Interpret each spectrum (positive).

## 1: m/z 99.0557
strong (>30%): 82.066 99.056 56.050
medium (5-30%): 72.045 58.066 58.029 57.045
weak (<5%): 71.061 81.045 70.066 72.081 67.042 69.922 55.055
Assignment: Neutral losses: HCN to 72.045, HNCO to 56.050. Ion C4H7N2O+, likely [M+H]+ of C4H6N2O; structure open. Retention time: 624 s.

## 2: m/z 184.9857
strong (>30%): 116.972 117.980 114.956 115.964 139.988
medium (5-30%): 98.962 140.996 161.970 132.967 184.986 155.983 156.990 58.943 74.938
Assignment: Reads as inorganic or metal-containing ion. Retention time: 625 s.

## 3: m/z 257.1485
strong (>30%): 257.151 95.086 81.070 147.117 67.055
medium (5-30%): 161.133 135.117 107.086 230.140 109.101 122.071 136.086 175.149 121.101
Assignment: By mass alone: 121.101 C9H13+, 109.101 C8H13+, 107.086 C8H11+, 95.086 C7H11+, 81.070 C6H9+, 67.055 C5H7+. Candidate ion formulas, none certain: C12H21N2O4+ (73% of fragment height). The first would be C12H20N2O4 as [M+H]+. Retention time: 625 s.

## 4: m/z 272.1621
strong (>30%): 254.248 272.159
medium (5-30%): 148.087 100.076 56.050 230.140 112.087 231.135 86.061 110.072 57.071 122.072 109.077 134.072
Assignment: By mass alone: 122.072 C6H8N3+, 112.087 C5H10N3+, 110.072 C5H8N3+, 109.077 C6H9N2+, 100.076 C5H10NO+, 86.061 C4H8NO+, 57.071 C4H9+, 56.050 C3H6N+. Retention time: 626 s.

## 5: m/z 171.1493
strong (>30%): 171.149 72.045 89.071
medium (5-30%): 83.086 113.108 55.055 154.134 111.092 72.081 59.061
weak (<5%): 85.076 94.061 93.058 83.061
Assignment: Fragment formulas: 89.071 C3H9N2O+, 72.045 C3H6NO+. [M+H]+ of C9H18N2O; best candidate, uncertain: 3-Cyclohexyl-1,1-dimethylurea, CN(C)C(=O)NC1CCCCC1. Retention time: 627 s.
Structure candidates for C9H18N2O [M+H]+, most likely first: 3-Cyclohexyl-1,1-dimethylurea, CN(C)C(=O)NC1CCCCC1, p=66%; something else, p=34%

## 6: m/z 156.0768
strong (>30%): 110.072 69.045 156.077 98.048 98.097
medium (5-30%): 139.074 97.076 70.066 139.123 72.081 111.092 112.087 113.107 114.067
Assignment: Neutral losses: C2H2O to 114.067, CO2 to 112.087, CH2O2 to 110.072. Assigned ions: 110.072 C5H8N3+, 97.076 C5H9N2+, 69.045 C3H5N2+. Ion C6H10N3O2+, likely [M+H]+ of C6H9N3O2; structure open. Retention time: 629 s.
Structure candidates for C6H9N3O2 [M+H]+, most likely first: histidine, NC(Cc1c[nH]cn1)C(=O)O, p=43%; something else, p=57%

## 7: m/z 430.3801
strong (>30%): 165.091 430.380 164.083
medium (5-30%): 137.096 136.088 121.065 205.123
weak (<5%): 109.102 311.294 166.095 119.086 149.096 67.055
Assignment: By mass alone: 121.065 C8H9O+. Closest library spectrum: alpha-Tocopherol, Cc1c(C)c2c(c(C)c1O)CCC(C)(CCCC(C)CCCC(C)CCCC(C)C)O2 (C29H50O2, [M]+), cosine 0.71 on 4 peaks; too weak to name it. Retention time: 629 s.

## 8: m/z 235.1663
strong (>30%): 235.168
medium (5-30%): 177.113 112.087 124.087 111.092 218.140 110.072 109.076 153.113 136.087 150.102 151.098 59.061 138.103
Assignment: Neutral losses: NH3 to 218.140. Ion formula C11H19N6+; adduct and structure open. Another ion of the same compound would help confirm this. Retention time: 630 s.

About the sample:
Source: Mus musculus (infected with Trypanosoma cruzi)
Mass spectrometer: Q Exactive
Preparation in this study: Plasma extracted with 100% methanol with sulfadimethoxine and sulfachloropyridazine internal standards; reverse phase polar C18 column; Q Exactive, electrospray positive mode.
This injection: material: blood plasma; extract: methanol (100%); method: polar C18, positive mode, Q Exactive; health: acute Chagas disease; treatment: vehicle; latitude and longitude as deposited: 35.19 N, 97.44 W
Dataset: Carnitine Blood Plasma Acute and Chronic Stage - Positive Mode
